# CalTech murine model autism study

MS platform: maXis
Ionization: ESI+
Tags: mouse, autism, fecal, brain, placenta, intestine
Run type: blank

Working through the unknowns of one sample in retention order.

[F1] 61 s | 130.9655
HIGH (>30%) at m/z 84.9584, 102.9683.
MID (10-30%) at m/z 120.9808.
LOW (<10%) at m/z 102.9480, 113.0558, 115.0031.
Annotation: Reads as inorganic or metal-containing ion. (p = 0.80)

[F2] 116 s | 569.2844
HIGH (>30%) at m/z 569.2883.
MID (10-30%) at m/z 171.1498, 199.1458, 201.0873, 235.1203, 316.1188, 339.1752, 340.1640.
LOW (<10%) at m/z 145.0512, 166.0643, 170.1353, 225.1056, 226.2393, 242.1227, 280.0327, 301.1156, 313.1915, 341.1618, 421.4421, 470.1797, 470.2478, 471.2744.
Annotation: Low-mass fragments fit 171.1498 C9H19N2O+. No confident formula. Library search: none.

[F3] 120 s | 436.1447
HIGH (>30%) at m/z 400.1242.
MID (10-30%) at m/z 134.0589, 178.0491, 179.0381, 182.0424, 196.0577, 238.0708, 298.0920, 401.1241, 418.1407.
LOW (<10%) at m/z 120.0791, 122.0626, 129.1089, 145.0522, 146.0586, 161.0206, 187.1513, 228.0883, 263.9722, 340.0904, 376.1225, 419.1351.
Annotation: Likely formula C17H25NO12 ([M+H]+, ion C17H26NO12+). This scan alone may not settle the call. (p = 0.91).
Fragment ions: 400.1242 = C17H22NO10+ | 376.1225 = C15H22NO10+ | 298.0920 = C13H16NO7+ | 238.0708 = C11H12NO5+ | 178.0491 = C9H8NO3+ | 146.0586 = C9H8NO+ | 134.0589 = C8H8NO+
Chance of each structure for C17H25NO12 [M+H]+: CC(=O)NC1C(O)CC(O)(C(=O)O)OC1C(OC(C)=O)C(COC(C)=O)OC(C)=O (0.09) | CC(=O)NC1C(OC(C)=O)CC(O)(C(=O)O)OC1C(OC(C)=O)C(O)COC(C)=O (0.03) | other (0.88)

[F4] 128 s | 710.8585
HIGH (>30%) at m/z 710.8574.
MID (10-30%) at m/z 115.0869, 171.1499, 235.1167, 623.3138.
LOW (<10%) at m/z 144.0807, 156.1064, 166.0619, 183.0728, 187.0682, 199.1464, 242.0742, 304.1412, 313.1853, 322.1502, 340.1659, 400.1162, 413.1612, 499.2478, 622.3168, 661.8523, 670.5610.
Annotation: Low-mass fragments fit 171.1499 C9H19N2O+, 144.0807 C10H10N+, 115.0869 C5H11N2O+. No confident formula. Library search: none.

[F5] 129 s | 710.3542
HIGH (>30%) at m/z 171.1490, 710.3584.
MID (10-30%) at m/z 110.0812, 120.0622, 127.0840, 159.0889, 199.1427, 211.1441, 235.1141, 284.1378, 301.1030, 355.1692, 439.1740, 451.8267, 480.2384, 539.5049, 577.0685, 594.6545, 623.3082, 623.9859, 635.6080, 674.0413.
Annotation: Tentative composition C40H48N5O7+. (p = 0.54).
Fragment ions: 710.3584 = precursor | 623.3082 = C38H43N2O6+ | 355.1692 = C25H23O2+ | 284.1378 = C16H18N3O2+ | 211.1441 = C11H19N2O2+ | 199.1427 = C10H19N2O2+ | 171.1490 = C9H19N2O+

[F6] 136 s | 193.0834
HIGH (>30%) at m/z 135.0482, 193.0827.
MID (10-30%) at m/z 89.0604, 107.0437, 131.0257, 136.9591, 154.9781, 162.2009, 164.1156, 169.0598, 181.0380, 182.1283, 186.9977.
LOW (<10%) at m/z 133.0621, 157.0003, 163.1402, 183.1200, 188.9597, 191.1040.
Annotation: Neutral losses: C2H4O2 to 133.0621. Low-mass fragments fit 89.0604 C4H9O2+. No confident formula. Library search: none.

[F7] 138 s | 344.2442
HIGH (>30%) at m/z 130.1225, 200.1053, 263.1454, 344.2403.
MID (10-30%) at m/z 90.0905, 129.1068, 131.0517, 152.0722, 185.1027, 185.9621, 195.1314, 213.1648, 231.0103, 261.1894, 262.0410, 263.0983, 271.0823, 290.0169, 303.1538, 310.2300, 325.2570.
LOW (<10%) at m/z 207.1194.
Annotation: Low-mass fragments fit 90.0905 C4H12NO+. No confident formula. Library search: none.

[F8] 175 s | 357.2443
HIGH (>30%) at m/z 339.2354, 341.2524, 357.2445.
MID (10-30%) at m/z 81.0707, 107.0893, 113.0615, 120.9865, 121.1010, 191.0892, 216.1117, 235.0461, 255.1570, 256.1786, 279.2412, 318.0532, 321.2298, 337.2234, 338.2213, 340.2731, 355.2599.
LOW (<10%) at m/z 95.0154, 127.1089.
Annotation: Neutral losses: H2O to 339.2354. Low-mass fragments fit 121.1010 C9H13+, 81.0707 C6H9+. Candidate ion formulas, none certain: C20H37O3S+, score 0.14. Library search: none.

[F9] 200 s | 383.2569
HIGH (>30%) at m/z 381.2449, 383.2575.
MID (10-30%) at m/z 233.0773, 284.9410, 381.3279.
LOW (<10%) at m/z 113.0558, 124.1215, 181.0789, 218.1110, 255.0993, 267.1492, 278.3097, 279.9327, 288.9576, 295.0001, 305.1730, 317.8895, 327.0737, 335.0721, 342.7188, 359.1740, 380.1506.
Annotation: Tentative composition C23H36NaO3+. Another ion of the same compound would help confirm this.

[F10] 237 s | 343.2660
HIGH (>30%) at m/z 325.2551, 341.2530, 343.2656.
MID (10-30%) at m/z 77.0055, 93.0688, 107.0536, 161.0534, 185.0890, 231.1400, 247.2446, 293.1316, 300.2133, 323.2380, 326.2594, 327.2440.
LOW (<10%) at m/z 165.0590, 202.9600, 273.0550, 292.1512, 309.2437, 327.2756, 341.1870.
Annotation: Neutral losses: H2O to 325.2551. Candidate ion formulas, none certain: C20H39O2S+, score 0.10. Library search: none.

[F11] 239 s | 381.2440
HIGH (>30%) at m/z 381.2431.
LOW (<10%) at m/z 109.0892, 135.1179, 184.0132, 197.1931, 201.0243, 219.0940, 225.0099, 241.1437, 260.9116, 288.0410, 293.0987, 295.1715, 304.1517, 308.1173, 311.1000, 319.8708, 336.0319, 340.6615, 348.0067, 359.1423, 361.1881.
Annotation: Low-mass fragments fit 135.1179 C10H15+. No confident formula. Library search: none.

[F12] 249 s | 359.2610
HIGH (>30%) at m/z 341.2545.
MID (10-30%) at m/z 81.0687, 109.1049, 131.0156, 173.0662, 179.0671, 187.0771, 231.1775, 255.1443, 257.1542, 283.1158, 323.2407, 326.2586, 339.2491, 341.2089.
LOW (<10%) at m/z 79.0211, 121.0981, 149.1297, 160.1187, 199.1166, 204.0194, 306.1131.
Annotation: Tentative composition C23H35O3+. This scan alone may not settle the call.

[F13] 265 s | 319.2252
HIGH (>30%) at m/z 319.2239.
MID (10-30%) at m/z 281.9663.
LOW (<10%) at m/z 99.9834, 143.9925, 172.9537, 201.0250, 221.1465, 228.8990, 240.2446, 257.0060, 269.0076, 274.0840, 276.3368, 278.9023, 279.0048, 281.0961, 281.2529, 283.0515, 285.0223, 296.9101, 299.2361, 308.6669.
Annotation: Tentative composition C18H32NaO3+. Another ion of the same compound would help confirm this.

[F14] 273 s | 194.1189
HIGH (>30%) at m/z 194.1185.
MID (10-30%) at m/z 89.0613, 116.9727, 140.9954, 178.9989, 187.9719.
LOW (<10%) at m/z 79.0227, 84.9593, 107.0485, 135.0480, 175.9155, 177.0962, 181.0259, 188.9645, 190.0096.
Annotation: Tentative composition C11H16NO2+. This scan alone may not settle the call.

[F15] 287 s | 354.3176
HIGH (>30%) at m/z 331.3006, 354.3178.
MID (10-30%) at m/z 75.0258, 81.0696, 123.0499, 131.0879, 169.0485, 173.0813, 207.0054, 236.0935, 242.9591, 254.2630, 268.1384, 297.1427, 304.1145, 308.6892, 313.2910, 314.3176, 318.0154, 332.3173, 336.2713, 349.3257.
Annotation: Low-mass fragments fit 81.0696 C6H9+. No confident formula. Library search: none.

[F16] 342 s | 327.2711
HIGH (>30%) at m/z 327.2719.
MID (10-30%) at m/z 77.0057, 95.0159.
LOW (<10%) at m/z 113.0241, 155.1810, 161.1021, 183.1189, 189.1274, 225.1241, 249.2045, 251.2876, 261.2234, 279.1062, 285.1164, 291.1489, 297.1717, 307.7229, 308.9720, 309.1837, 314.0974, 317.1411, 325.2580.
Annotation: Low-mass fragments fit 113.0241 C5H5O3+. No confident formula. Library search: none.

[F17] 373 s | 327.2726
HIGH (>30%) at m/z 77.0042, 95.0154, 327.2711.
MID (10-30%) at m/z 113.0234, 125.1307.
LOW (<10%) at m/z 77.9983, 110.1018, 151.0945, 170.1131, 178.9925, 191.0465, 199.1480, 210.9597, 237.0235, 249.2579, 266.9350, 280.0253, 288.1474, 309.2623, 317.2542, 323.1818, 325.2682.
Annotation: Neutral losses: H2O to 309.2623. Low-mass fragments fit 113.0234 C5H5O3+. No confident formula. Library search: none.

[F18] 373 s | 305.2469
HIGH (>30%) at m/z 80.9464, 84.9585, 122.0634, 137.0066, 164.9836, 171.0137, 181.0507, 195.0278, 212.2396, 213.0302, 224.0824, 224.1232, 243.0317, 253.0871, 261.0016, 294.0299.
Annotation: Tentative composition C18H34NaO2+. Another ion of the same compound would help confirm this.

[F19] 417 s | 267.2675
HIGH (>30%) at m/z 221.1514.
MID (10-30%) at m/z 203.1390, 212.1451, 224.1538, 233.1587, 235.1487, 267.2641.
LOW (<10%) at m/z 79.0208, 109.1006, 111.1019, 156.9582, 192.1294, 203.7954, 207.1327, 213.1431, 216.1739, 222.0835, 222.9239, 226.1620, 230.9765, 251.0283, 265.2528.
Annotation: Tentative composition C18H35O+. Some main peaks are unassigned, so the spectrum may be mixed.

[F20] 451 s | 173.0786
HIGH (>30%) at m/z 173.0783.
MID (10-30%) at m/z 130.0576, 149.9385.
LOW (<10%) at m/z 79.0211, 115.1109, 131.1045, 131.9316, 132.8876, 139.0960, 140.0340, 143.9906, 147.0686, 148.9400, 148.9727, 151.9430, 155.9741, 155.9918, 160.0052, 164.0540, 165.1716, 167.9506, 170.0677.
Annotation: No confident formula. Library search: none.

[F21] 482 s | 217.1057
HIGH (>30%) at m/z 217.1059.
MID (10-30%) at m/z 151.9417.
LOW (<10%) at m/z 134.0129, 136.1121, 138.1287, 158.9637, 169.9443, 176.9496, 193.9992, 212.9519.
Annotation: No confident formula. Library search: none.

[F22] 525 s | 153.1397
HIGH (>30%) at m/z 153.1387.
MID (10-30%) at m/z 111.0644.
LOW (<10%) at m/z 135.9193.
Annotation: Tentative composition C9H17N2+. This scan alone may not settle the call.
